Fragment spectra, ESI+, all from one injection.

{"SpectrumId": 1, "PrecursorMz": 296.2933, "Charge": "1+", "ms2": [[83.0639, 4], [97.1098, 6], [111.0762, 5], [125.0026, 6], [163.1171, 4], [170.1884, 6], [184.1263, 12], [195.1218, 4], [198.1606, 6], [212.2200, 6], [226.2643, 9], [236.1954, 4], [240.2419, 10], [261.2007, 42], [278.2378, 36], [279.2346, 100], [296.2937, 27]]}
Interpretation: Ion formula C19H38NO+; adduct and structure open. This scan alone may not settle the call. Some main peaks are unassigned, so the spectrum may be mixed. RT 1785 s.

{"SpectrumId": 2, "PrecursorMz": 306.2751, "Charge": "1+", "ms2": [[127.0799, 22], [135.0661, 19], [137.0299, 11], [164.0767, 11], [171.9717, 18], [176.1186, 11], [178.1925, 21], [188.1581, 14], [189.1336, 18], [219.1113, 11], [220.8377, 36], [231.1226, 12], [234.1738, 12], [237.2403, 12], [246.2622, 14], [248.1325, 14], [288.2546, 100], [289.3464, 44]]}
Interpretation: Tentative composition C18H37NNaO+. Another ion of the same compound would help confirm this. Some main peaks are unassigned, so the spectrum may be mixed. RT 1766 s.

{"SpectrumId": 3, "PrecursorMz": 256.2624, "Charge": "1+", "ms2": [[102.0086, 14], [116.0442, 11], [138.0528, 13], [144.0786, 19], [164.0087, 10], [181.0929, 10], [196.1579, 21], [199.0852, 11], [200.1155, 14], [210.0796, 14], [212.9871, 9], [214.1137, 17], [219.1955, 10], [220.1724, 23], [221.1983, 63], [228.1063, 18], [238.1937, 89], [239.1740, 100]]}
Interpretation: Tentative composition C16H34NO+. Some main peaks are unassigned, so the spectrum may be mixed. RT 1815 s.

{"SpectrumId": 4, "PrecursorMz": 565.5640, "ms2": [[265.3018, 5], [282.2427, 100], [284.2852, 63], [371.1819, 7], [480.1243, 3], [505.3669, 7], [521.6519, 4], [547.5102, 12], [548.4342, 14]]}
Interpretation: Ion formula C36H73N2O2+; adduct and structure open. This scan alone may not settle the call. RT 1756 s.
Annotated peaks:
- 282.2427 C17H32NO2+

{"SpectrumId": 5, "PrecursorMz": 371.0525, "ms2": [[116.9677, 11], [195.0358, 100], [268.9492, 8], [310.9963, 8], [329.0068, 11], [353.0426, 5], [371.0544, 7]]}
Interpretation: Likely metal adduct ion. This scan alone may not settle the call. RT 1785 s.

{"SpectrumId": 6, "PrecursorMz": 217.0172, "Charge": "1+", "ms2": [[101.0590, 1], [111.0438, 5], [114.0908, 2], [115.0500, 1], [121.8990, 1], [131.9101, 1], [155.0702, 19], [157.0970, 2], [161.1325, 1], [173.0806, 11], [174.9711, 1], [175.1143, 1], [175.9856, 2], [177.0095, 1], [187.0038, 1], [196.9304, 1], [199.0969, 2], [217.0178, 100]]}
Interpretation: By mass alone: 111.0438 C6H7O2+. RT 1810 s.

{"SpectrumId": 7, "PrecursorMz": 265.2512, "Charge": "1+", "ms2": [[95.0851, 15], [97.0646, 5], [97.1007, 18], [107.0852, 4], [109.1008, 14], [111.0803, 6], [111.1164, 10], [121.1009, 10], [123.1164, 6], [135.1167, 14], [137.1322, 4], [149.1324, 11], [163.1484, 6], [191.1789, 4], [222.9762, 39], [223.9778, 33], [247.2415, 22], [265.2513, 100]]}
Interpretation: Ion formula C18H33O+; adduct and structure open. Class: Fatty Acyls. RT 1796 s.
Annotated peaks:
- 95.0851 C7H11+
- 97.0646 C6H9O+
- 97.1007 C7H13+
- 107.0852 C8H11+
- 109.1008 C8H13+
- 111.0803 C7H11O+
- 111.1164 C8H15+
- 121.1009 C9H13+
- 123.1164 C9H15+
- 135.1167 C10H15+
- 137.1322 C10H17+
- 149.1324 C11H17+
- 163.1484 C12H19+
- 191.1789 C14H23+ (C4H10O lost)
- 247.2415 C18H31+ (H2O lost)
- 265.2513 C18H33O+ precursor

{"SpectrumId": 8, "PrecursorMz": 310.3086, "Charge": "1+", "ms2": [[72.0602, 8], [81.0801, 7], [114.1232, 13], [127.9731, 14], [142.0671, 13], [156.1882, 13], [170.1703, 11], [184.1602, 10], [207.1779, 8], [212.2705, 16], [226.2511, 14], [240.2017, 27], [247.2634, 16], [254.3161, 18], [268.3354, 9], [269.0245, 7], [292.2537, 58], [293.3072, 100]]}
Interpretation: Tentative composition C20H40NO+. RT 1775 s.

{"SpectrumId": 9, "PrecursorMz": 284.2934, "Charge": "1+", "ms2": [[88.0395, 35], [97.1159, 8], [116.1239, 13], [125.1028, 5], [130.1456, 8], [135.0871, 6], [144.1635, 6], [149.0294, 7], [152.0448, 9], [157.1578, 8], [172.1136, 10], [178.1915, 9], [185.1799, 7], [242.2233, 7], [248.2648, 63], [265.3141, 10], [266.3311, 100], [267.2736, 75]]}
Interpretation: Tentative composition C18H38NO+. RT 1783 s.

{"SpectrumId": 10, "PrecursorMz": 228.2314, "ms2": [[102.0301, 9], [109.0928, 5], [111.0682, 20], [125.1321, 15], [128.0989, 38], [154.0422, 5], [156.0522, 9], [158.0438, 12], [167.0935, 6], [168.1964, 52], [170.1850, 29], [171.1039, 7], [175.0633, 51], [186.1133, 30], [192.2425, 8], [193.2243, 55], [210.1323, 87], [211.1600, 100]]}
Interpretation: Tentative composition C14H30NO+. This scan alone may not settle the call. Some main peaks are unassigned, so the spectrum may be mixed. RT 1752 s.

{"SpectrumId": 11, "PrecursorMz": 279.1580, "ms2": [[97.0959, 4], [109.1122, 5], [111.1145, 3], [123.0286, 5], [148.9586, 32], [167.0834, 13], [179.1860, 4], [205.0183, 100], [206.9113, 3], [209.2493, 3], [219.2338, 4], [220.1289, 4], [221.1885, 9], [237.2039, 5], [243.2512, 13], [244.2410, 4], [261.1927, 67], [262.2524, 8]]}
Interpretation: Ion formula C16H23O4+; adduct and structure open. This scan alone may not settle the call. Some main peaks are unassigned, so the spectrum may be mixed. RT 1790 s.

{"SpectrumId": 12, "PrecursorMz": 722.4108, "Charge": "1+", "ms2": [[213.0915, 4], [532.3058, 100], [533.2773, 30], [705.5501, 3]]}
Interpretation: [M+Na]+ of C42H57N3O6; best candidate, uncertain: Antioxidant TH-1790, Cc1cc(C(C)(C)C)c(O)c(C)c1Cn1c(=O)n(Cc2c(C)cc(C(C)(C)C)c(O)c2C)c(=O)n(Cc2c(C)cc(C(C)(C)C)c(O)c2C)c1=O. Class: Benzene and substituted derivatives. This scan alone may not settle the call. RT 1818 s.
Annotated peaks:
- 213.0915 C14H13O2+
- 532.3058 C33H42NO5+
- 533.2773 C33H38N2NaO3+
Ranked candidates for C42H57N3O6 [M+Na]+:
- Antioxidant TH-1790, Cc1cc(C(C)(C)C)c(O)c(C)c1Cn1c(=O)n(Cc2c(C)cc(C(C)(C)C)c(O)c2C)c(=O)n(Cc2c(C)cc(C(C)(C)C)c(O)c2C)c1=O: 52%
- CCc1cc(Cn2c(=O)n(Cc3cc(CC)c(O)c(C(C)(C)C)c3)c(=O)n(Cc3cc(CC)c(O)c(C(C)(C)C)c3)c2=O)cc(C(C)(C)C)c1O: 3%
- CC(C)c1cc(Cn2c(=O)n(Cc3cc(C(C)C)c(O)c(C(C)C)c3)c(=O)n(Cc3cc(C(C)C)c(O)c(C(C)C)c3)c2=O)cc(C(C)C)c1O: 3%
- not listed: 42%

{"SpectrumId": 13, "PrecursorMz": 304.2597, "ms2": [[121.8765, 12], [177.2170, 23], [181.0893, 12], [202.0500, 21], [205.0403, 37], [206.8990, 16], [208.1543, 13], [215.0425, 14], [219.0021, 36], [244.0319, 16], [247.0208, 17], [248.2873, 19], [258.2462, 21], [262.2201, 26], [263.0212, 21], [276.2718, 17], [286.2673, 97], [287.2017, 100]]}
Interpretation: Ion formula C18H35NNaO+; adduct and structure open. Another ion of the same compound would help confirm this. Some main peaks are unassigned, so the spectrum may be mixed. RT 1779 s.

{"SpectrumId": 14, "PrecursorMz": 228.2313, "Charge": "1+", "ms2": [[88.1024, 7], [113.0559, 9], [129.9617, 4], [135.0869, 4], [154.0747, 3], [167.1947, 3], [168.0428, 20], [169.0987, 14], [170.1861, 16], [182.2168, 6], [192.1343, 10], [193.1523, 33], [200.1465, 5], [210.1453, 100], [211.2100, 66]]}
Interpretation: Tentative composition C14H30NO+. Some main peaks are unassigned, so the spectrum may be mixed. RT 1816 s.

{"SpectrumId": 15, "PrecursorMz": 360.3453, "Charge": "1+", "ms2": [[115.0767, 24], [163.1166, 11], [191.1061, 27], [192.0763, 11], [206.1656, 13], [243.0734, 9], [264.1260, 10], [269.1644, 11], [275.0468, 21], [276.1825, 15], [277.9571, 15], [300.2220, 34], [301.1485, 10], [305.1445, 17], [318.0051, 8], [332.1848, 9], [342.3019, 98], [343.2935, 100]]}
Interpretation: Tentative composition C21H46NO3+. Some main peaks are unassigned, so the spectrum may be mixed. RT 1770 s.

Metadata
Sample origin: Homo sapiens
MS platform: LTQ Orbitrap Velos
Time: 3 hours
Method: lipidomics, positive mode
Material: Calu-3 2B4 cells
Treatment: MERS-CoV delta4b mutant infection
Dataset: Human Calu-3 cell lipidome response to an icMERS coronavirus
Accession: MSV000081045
